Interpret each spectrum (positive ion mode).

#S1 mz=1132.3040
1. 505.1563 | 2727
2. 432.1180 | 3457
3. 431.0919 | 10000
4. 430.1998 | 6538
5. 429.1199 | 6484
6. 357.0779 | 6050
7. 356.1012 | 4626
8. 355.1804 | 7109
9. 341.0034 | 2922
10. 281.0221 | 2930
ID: Likely siloxane background ion. This scan alone may not settle the call. Estimated probability 0.93. Retention 68.2 min.

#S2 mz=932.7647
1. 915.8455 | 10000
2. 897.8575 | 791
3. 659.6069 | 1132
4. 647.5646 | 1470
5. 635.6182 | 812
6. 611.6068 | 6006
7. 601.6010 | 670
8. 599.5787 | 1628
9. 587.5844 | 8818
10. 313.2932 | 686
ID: Ion formula probably C60H102NO6+. Retention 68.3 min.

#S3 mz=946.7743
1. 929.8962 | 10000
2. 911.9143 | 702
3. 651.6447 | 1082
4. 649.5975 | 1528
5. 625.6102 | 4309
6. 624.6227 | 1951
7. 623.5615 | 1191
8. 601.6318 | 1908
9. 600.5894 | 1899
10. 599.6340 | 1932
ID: Ion formula probably C59H105NNaO6+. Another ion of the same compound would help confirm this. Retention 68.3 min.

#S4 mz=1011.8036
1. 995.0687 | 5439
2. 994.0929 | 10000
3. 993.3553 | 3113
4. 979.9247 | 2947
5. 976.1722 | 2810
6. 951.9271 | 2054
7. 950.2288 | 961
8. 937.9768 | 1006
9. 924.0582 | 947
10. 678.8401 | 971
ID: Ion formula probably C65H107N2O6+. Another ion of the same compound would help confirm this. Some main peaks are unassigned, so the spectrum may be mixed. Retention 68.4 min.

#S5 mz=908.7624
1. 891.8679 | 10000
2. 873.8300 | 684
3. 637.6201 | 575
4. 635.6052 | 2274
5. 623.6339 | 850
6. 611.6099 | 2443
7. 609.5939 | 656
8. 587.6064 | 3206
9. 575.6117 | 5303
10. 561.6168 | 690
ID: Ion formula probably C58H102NO6+. Retention 68.5 min.

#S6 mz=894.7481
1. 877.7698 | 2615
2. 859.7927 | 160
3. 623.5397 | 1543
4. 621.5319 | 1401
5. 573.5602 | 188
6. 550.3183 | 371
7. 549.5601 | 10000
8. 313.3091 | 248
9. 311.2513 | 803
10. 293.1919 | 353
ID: Ion formula probably C57H100NO6+. Retention 68.5 min.
Peak assignments: 621.5319 C38H71NO5+•; 549.5601 C37H73O2+

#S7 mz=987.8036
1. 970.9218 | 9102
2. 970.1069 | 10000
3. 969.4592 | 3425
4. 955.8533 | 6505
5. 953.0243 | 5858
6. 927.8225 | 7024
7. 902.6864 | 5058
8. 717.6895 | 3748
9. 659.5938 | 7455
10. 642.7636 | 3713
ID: Ion formula probably C63H107N2O6+. Another ion of the same compound would help confirm this. Retention 68.6 min.

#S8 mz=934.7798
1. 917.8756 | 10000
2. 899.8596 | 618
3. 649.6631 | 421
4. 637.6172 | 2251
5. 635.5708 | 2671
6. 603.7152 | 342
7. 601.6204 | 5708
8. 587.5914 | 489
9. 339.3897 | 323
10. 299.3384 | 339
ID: Ion formula probably C60H104NO6+. Retention 68.6 min.

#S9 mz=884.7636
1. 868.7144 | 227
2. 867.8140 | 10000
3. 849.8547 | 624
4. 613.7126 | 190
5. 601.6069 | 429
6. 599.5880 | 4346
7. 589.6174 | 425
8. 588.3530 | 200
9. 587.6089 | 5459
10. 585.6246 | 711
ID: Ion formula probably C56H102NO6+. Some main peaks are unassigned, so the spectrum may be mixed. Retention 68.7 min.

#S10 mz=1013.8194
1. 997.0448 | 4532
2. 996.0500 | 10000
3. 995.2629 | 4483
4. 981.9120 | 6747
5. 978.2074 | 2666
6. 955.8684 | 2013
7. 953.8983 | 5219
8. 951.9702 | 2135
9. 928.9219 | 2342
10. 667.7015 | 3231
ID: Ion formula probably C65H109N2O6+. Another ion of the same compound would help confirm this. Some main peaks are unassigned, so the spectrum may be mixed. Retention 68.8 min.

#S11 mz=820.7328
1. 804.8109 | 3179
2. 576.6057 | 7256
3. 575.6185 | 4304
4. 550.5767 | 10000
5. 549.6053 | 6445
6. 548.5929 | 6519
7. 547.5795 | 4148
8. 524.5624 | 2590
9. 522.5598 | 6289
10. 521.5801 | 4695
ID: Ion formula C51H98NO6+; adduct and structure open. This scan alone may not settle the call. Retention 68.8 min.

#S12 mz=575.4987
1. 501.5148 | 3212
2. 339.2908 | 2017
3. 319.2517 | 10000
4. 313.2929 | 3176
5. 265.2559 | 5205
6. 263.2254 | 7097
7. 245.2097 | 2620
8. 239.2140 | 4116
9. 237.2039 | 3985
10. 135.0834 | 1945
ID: Ion formula C37H67O4+; adduct and structure open. This scan alone may not settle the call. Some main peaks are unassigned, so the spectrum may be mixed. Retention 69.0 min.

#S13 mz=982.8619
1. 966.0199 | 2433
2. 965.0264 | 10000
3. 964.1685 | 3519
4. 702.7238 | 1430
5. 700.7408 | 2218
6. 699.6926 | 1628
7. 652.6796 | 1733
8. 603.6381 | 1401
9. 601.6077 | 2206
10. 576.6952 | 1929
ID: Ion formula probably C63H114NO6+. The selected precursor is its M+2 isotope peak. Retention 69.2 min.

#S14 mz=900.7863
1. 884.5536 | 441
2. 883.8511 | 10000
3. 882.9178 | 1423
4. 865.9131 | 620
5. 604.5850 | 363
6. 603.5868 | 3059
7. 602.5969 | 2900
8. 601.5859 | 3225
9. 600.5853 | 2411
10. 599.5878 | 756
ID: Ion formula C57H104NO6+; adduct and structure open. The selected precursor is its M+2 isotope peak. Retention 69.3 min.

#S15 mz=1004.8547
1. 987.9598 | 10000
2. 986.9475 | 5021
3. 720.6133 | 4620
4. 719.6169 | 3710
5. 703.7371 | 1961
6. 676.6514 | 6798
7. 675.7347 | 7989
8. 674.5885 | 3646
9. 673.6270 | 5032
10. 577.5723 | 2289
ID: Ion formula probably C65H114NO6+. Retention 69.4 min.

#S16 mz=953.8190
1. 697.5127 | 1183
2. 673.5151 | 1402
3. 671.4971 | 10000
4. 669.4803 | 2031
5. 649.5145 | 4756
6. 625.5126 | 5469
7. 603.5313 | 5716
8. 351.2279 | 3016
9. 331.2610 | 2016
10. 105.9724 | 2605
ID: No confident formula. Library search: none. Retention 69.5 min.

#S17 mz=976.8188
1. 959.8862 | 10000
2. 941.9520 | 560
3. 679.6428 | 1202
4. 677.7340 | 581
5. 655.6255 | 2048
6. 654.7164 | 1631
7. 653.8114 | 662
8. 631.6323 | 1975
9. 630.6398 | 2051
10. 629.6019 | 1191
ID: Ion formula probably C63H108NO6+. The selected precursor is its M+2 isotope peak. Retention 69.6 min.

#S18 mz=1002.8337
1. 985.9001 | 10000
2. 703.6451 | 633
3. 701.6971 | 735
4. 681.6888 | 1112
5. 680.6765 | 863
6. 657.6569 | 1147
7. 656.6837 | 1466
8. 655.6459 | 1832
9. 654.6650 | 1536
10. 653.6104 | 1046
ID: Ion formula probably C65H110NO6+. The selected precursor is its M+2 isotope peak. Retention 69.6 min.

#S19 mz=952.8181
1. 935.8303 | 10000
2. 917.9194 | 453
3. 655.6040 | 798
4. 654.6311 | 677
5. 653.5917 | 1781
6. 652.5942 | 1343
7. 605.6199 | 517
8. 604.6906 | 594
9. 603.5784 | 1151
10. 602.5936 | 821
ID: Ion formula probably C61H108NO6+. The selected precursor is its M+2 isotope peak. Retention 69.7 min.

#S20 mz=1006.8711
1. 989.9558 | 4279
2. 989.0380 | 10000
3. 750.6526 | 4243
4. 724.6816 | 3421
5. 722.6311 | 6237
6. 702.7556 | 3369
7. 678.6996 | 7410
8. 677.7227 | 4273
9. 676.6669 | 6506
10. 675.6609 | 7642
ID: Ion formula probably C65H116NO6+. Retention 69.7 min.

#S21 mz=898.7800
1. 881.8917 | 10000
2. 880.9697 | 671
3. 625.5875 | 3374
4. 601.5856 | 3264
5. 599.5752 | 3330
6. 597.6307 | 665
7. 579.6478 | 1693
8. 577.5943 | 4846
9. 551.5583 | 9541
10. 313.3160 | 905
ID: Ion formula probably C57H104NO6+. Retention 70.2 min.

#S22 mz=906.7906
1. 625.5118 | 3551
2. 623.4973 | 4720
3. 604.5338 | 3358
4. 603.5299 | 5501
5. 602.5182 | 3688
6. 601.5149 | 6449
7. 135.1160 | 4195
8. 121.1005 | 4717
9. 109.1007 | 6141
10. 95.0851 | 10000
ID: By mass alone: 135.1160 C10H15+, 121.1005 C9H13+, 109.1007 C8H13+, 95.0851 C7H11+. No confident formula. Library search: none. Retention 70.2 min.

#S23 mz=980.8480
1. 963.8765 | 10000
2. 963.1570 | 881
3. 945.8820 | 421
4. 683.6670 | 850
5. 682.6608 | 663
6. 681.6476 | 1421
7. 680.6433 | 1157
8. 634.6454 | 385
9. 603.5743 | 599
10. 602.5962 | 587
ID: Ion formula probably C63H112NO6+. The selected precursor is its M+2 isotope peak. Retention 70.3 min.

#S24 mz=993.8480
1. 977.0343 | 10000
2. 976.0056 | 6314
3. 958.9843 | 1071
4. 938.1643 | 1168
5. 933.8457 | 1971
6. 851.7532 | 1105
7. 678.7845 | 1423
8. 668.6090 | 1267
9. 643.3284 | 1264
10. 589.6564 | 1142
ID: Ion formula probably C63H113N2O6+. Another ion of the same compound would help confirm this. Retention 70.4 min.

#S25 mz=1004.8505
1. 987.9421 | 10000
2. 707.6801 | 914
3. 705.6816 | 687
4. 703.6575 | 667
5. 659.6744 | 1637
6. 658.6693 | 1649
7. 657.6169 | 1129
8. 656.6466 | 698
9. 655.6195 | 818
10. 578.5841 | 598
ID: Ion formula probably C63H115NNaO6+. Another ion of the same compound would help confirm this. Some main peaks are unassigned, so the spectrum may be mixed. Retention 70.4 min.

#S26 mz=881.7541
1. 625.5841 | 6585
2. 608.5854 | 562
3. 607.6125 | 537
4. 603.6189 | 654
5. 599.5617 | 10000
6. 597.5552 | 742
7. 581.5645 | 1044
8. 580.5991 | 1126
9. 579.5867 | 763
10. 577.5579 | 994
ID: Ion formula C55H102NaO6+; adduct and structure open. This scan alone may not settle the call. Retention 70.7 min.

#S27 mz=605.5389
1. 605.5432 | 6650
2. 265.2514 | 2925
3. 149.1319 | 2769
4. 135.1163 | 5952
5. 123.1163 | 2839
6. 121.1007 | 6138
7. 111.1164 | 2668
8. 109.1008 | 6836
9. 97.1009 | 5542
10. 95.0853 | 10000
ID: By mass alone: 149.1319 C11H17+, 135.1163 C10H15+, 123.1163 C9H15+, 121.1007 C9H13+, 111.1164 C8H15+, 109.1008 C8H13+, 97.1009 C7H13+, 95.0853 C7H11+. Ranked ion formulas (unconfirmed): C39H74O2P+ 0.79. The first would be C39H73O2P as [M+H]+. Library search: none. Retention 70.7 min.

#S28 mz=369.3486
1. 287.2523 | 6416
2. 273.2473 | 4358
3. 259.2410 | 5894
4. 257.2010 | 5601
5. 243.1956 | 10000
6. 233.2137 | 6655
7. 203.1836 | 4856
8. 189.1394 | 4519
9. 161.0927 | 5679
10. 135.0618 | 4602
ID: Ion formula C27H45+; adduct and structure open. This scan alone may not settle the call. Some main peaks are unassigned, so the spectrum may be mixed. Retention 70.9 min.

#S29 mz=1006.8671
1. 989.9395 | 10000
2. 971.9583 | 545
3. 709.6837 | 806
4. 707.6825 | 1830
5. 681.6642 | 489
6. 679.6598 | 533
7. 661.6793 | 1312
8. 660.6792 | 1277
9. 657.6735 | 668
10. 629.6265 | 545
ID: Ion formula probably C63H117NNaO6+. Another ion of the same compound would help confirm this. Some main peaks are unassigned, so the spectrum may be mixed. Retention 71.1 min.

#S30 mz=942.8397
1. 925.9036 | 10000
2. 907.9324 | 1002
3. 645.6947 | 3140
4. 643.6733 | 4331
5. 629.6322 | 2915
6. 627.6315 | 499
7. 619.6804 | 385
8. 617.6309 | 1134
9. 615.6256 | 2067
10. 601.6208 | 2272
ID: Ion formula C60H112NO6+; adduct and structure open. This scan alone may not settle the call. Retention 71.2 min.

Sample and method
Source: Mus musculus
Acquired on: LTQ Orbitrap Velos Pro
Method: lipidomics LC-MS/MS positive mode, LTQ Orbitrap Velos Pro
Time: 7 days
Material: lung
Title: Mouse lung lipidomics response to a wild type infectious clone of H7N9 Influenza virus and mutants
Repository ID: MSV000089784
